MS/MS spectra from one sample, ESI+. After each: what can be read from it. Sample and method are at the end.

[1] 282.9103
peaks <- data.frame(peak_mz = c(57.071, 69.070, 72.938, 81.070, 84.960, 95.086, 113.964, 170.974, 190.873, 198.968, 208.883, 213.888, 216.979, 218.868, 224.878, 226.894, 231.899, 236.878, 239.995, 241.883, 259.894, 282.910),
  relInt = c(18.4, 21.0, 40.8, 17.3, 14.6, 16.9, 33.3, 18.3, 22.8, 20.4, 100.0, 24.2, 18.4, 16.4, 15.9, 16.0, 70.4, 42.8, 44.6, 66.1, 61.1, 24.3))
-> Likely inorganic or metal-containing ion. (p = 0.80). Retention 6.1 min.

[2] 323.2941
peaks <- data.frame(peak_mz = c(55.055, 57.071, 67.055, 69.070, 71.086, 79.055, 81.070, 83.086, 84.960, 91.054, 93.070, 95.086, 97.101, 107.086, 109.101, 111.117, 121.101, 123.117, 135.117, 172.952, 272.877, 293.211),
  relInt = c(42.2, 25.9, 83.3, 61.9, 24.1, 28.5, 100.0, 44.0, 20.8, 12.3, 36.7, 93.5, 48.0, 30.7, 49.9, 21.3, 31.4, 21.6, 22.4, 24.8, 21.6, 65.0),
  label = c("C4H7+", "C4H9+", "C5H7+", "C5H9+", "C5H11+", "C6H7+", "C6H9+", "C6H11+", NA, "C7H7+", "C7H9+", "C7H11+", "C7H13+", "C8H11+", "C8H13+", "C8H15+", "C9H13+", "C9H15+", "C10H15+", NA, NA, NA))
-> Best ion formula, uncertain: C21H39O2+. (p = 0.89). Retention 6.8 min.

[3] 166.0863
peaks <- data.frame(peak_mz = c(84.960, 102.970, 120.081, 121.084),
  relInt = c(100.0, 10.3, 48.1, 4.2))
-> Likely formula C9H11NO2 ([M+H]+, ion C9H12NO2+). Much of the strong signal is not assigned to this ion. Retention 7.5 min.

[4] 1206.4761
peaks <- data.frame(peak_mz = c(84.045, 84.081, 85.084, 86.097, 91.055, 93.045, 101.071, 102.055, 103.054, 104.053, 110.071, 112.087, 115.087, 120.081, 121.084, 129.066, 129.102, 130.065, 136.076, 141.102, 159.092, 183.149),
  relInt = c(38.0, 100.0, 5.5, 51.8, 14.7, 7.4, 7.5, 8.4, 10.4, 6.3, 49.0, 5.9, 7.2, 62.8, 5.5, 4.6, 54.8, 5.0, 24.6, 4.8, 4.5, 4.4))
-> Small ions: 120.081 C8H10N+, 115.087 C5H11N2O+, 110.071 C5H8N3+, 103.054 C8H7+, 102.055 C4H8NO2+, 101.071 C4H9N2O+, 93.045 C5H5N2+, 91.055 C7H7+, 86.097 C5H12N+, 84.081 C5H10N+, 84.045 C4H6NO+. Possible markers: 120.081 (phenylalanine immonium), 110.071 (histidine immonium), 86.097 (leucine or isoleucine immonium). No formula scored well. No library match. Retention 6.0 min.

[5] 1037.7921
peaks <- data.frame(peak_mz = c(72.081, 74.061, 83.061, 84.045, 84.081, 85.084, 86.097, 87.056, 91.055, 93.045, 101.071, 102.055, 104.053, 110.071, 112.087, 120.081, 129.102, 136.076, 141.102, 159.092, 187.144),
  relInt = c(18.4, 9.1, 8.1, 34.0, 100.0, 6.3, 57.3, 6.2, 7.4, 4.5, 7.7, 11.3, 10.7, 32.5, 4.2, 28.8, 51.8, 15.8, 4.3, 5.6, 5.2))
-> Small ions: 159.092 C10H11N2+, 120.081 C8H10N+, 110.071 C5H8N3+, 102.055 C4H8NO2+, 101.071 C4H9N2O+, 91.055 C7H7+, 87.056 C3H7N2O+, 86.097 C5H12N+, 84.081 C5H10N+, 84.045 C4H6NO+, 83.061 C4H7N2+, 74.061 C3H8NO+, 72.081 C4H10N+. Possible markers: 120.081 (phenylalanine immonium), 110.071 (histidine immonium), 86.097 (leucine or isoleucine immonium). No formula scored well. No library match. Retention 6.1 min.

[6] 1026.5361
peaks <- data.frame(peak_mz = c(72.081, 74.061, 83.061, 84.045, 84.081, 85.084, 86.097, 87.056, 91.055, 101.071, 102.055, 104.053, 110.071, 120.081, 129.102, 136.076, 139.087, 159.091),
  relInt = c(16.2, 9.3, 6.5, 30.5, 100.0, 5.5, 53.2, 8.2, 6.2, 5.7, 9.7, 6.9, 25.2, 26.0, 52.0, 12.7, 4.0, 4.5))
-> Small ions: 120.081 C8H10N+, 110.071 C5H8N3+, 102.055 C4H8NO2+, 101.071 C4H9N2O+, 91.055 C7H7+, 87.056 C3H7N2O+, 86.097 C5H12N+, 84.081 C5H10N+, 84.045 C4H6NO+, 83.061 C4H7N2+, 74.061 C3H8NO+, 72.081 C4H10N+. Possible markers: 120.081 (phenylalanine immonium), 110.071 (histidine immonium), 86.097 (leucine or isoleucine immonium). No formula scored well. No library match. Retention 6.1 min.

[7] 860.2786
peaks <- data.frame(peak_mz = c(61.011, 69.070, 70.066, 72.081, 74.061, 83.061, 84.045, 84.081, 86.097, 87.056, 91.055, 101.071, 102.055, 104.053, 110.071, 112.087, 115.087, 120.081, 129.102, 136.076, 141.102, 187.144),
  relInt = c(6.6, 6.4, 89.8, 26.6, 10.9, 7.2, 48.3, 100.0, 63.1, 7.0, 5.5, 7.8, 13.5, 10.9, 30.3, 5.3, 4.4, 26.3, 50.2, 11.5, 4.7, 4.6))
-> Small ions: 120.081 C8H10N+, 112.087 C5H10N3+, 110.071 C5H8N3+, 102.055 C4H8NO2+, 101.071 C4H9N2O+, 91.055 C7H7+, 87.056 C3H7N2O+, 86.097 C5H12N+, 84.081 C5H10N+, 84.045 C4H6NO+, 83.061 C4H7N2+, 74.061 C3H8NO+, 72.081 C4H10N+, 70.066 C4H8N+, 69.070 C5H9+. Possible markers: 120.081 (phenylalanine immonium), 110.071 (histidine immonium), 86.097 (leucine or isoleucine immonium). No formula scored well. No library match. Retention 6.1 min.

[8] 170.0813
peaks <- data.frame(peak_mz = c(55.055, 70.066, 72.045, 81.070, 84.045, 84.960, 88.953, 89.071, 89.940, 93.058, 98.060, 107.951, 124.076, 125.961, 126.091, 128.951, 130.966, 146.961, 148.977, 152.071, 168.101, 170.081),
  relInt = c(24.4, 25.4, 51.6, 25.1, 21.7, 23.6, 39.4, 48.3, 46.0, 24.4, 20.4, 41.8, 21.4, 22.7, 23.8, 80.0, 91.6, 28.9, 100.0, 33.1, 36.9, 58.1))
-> Best ion formula, uncertain: C8H12NO3+. This scan alone may not settle the call. Retention 6.7 min.

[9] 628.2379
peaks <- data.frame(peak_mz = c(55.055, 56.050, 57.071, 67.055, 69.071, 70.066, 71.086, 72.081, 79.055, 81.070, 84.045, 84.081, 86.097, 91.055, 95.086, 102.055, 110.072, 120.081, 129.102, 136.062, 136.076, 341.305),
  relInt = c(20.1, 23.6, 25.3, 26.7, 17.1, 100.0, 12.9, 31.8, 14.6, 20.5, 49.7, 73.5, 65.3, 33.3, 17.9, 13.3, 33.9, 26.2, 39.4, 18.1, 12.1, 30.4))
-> Small ions: 120.081 C8H10N+, 102.055 C4H8NO2+, 95.086 C7H11+, 91.055 C7H7+, 86.097 C5H12N+, 84.081 C5H10N+, 84.045 C4H6NO+, 81.070 C6H9+, 79.055 C6H7+, 72.081 C4H10N+, 71.086 C5H11+, 70.066 C4H8N+, 69.071 C5H9+, 67.055 C5H7+, 57.071 C4H9+, 56.050 C3H6N+, 55.055 C4H7+. Possible markers: 120.081 (phenylalanine immonium), 91.055 (benzyl or tropylium), 86.097 (leucine or isoleucine immonium). No formula scored well. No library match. Retention 6.0 min.

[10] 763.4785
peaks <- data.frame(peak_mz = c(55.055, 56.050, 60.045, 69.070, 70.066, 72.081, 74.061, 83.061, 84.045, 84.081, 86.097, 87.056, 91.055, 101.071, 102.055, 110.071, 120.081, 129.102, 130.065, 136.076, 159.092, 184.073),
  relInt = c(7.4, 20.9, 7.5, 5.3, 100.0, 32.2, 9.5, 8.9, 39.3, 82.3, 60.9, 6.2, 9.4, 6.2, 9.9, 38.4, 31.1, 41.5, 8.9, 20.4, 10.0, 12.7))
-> Small ions: 159.092 C10H11N2+, 130.065 C9H8N+, 120.081 C8H10N+, 110.071 C5H8N3+, 102.055 C4H8NO2+, 101.071 C4H9N2O+, 91.055 C7H7+, 87.056 C3H7N2O+, 86.097 C5H12N+, 84.081 C5H10N+, 84.045 C4H6NO+, 83.061 C4H7N2+, 74.061 C3H8NO+, 72.081 C4H10N+, 70.066 C4H8N+, 69.070 C5H9+, 60.045 C2H6NO+, 56.050 C3H6N+, 55.055 C4H7+. Possible markers: 120.081 (phenylalanine immonium), 110.071 (histidine immonium), 84.081 (lysine or pipecolate immonium). No formula scored well. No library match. Retention 6.0 min.

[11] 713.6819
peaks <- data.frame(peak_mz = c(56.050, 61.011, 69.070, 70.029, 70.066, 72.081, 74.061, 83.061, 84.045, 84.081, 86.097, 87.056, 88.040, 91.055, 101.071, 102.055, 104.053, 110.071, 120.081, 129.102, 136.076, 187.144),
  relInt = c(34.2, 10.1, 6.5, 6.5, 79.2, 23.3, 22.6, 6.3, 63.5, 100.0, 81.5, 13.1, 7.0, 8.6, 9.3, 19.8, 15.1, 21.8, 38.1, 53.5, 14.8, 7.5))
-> Small ions: 120.081 C8H10N+, 110.071 C5H8N3+, 102.055 C4H8NO2+, 101.071 C4H9N2O+, 91.055 C7H7+, 88.040 C3H6NO2+, 87.056 C3H7N2O+, 86.097 C5H12N+, 84.081 C5H10N+, 84.045 C4H6NO+, 83.061 C4H7N2+, 74.061 C3H8NO+, 72.081 C4H10N+, 70.066 C4H8N+, 70.029 C3H4NO+, 69.070 C5H9+, 56.050 C3H6N+. Possible markers: 120.081 (phenylalanine immonium), 110.071 (histidine immonium), 86.097 (leucine or isoleucine immonium). No formula scored well. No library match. Retention 6.1 min.

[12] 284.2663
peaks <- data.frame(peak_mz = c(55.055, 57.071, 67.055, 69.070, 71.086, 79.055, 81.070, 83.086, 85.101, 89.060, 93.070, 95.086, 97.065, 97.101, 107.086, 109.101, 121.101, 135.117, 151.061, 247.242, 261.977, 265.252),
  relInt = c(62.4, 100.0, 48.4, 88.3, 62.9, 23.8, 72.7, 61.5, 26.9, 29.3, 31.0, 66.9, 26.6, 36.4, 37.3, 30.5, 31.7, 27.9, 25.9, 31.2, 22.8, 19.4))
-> Likely the lipid FA 18:1 (C18H34O2, [M+H]+). What was isolated is the M+1 isotope of that ion. (p = 0.72). Retention 7.5 min.

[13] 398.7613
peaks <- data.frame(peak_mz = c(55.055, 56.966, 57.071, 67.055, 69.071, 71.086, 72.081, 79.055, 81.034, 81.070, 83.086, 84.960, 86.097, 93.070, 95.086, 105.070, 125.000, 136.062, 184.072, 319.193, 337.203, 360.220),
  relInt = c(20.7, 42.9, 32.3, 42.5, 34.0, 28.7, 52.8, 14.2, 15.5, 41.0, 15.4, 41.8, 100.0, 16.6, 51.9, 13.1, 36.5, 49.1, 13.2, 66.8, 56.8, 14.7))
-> Small ions: 105.070 C8H9+, 95.086 C7H11+, 93.070 C7H9+, 86.097 C5H12N+, 83.086 C6H11+, 81.070 C6H9+, 81.034 C5H5O+, 79.055 C6H7+, 72.081 C4H10N+, 71.086 C5H11+, 69.071 C5H9+, 67.055 C5H7+, 57.071 C4H9+, 55.055 C4H7+. No formula scored well. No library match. Retention 6.1 min.

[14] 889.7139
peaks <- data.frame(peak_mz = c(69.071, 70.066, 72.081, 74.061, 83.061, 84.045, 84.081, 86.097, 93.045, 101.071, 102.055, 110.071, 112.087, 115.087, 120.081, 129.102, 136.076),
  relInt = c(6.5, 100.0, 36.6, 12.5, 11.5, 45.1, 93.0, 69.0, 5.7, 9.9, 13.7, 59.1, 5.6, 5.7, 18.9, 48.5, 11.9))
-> Small ions: 136.076 C8H10NO+, 120.081 C8H10N+, 115.087 C5H11N2O+, 110.071 C5H8N3+, 102.055 C4H8NO2+, 101.071 C4H9N2O+, 93.045 C5H5N2+, 86.097 C5H12N+, 84.081 C5H10N+, 84.045 C4H6NO+, 83.061 C4H7N2+, 74.061 C3H8NO+, 72.081 C4H10N+, 70.066 C4H8N+, 69.071 C5H9+. Possible markers: 120.081 (phenylalanine immonium), 110.071 (histidine immonium), 86.097 (leucine or isoleucine immonium). No formula scored well. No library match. Retention 6.1 min.

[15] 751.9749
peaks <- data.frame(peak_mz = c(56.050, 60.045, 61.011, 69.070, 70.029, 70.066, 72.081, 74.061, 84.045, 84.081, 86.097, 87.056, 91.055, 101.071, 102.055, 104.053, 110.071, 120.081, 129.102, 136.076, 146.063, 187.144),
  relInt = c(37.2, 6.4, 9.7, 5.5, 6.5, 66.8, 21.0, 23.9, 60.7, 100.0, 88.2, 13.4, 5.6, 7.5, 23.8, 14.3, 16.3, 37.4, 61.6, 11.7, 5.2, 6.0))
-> Small ions: 120.081 C8H10N+, 110.071 C5H8N3+, 102.055 C4H8NO2+, 101.071 C4H9N2O+, 91.055 C7H7+, 87.056 C3H7N2O+, 86.097 C5H12N+, 84.081 C5H10N+, 84.045 C4H6NO+, 74.061 C3H8NO+, 72.081 C4H10N+, 70.066 C4H8N+, 70.029 C3H4NO+, 69.070 C5H9+, 60.045 C2H6NO+, 56.050 C3H6N+. Possible markers: 120.081 (phenylalanine immonium), 110.071 (histidine immonium), 86.097 (leucine or isoleucine immonium). No formula scored well. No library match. Retention 6.1 min.

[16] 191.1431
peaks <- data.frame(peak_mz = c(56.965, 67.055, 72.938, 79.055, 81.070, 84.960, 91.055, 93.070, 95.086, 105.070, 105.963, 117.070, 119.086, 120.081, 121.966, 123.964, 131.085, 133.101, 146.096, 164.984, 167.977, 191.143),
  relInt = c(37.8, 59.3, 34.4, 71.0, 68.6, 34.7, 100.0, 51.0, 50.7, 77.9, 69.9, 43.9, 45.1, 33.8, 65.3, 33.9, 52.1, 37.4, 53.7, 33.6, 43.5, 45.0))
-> Small ions: 146.096 C10H12N+, 133.101 C10H13+, 131.085 C10H11+, 120.081 C8H10N+, 119.086 C9H11+, 117.070 C9H9+, 105.070 C8H9+, 95.086 C7H11+, 93.070 C7H9+, 91.055 C7H7+, 81.070 C6H9+, 79.055 C6H7+, 67.055 C5H7+. Possible markers: 120.081 (phenylalanine immonium), 91.055 (benzyl or tropylium). No formula scored well. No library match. Retention 6.7 min.

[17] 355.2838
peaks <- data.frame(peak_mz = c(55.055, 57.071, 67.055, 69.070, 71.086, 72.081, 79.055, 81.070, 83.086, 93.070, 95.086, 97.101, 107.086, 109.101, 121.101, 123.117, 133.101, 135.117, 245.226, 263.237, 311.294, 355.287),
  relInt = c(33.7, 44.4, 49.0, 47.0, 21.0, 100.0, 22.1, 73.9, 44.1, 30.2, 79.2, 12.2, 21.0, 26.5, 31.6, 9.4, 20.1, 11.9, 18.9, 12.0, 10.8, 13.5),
  label = c("C4H7+", "C4H9+", "C5H7+", "C5H9+", "C5H11+", NA, "C6H7+", "C6H9+", "C6H11+", "C7H9+", "C7H11+", "C7H13+", "C8H11+", "C8H13+", "C9H13+", "C9H15+", "C10H13+", "C10H15+", "C18H29+", "C18H31O+ (C3H8O3 lost)", "C20H39O2+ (CO2 lost)", "precursor"))
-> The ion is C21H39O4+. Class: Fatty Acyls. (p = 1.00). Retention 7.0 min.

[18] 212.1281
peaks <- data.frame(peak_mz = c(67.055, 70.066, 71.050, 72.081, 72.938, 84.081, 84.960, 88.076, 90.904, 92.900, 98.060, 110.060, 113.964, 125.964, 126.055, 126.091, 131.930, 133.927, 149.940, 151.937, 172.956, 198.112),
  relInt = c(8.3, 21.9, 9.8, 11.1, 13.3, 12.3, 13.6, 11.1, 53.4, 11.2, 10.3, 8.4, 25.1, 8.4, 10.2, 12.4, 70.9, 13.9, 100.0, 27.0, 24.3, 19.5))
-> Best ion formula, uncertain: C11H18NO3+. Much of the strong signal is not assigned to this ion. Retention 6.3 min.

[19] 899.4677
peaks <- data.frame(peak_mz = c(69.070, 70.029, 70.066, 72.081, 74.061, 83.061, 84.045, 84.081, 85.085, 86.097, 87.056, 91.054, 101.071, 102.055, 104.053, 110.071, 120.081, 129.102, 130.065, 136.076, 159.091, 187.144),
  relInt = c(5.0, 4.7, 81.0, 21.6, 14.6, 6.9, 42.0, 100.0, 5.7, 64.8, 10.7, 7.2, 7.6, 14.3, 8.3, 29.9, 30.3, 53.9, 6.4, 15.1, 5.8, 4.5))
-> Small ions: 159.091 C10H11N2+, 130.065 C9H8N+, 120.081 C8H10N+, 110.071 C5H8N3+, 102.055 C4H8NO2+, 101.071 C4H9N2O+, 91.054 C7H7+, 87.056 C3H7N2O+, 86.097 C5H12N+, 84.081 C5H10N+, 84.045 C4H6NO+, 83.061 C4H7N2+, 74.061 C3H8NO+, 72.081 C4H10N+, 70.066 C4H8N+, 69.070 C5H9+. Possible markers: 120.081 (phenylalanine immonium), 110.071 (histidine immonium), 86.097 (leucine or isoleucine immonium). No formula scored well. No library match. Retention 6.1 min.

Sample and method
Organism: Mus musculus
MS platform: Q Exactive Plus
Strain: C3H/HeJ
Time: 17 days after infection
Treatment: infected, carnitine
Material: liver
Method: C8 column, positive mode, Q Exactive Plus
Health: acute Chagas disease
Study: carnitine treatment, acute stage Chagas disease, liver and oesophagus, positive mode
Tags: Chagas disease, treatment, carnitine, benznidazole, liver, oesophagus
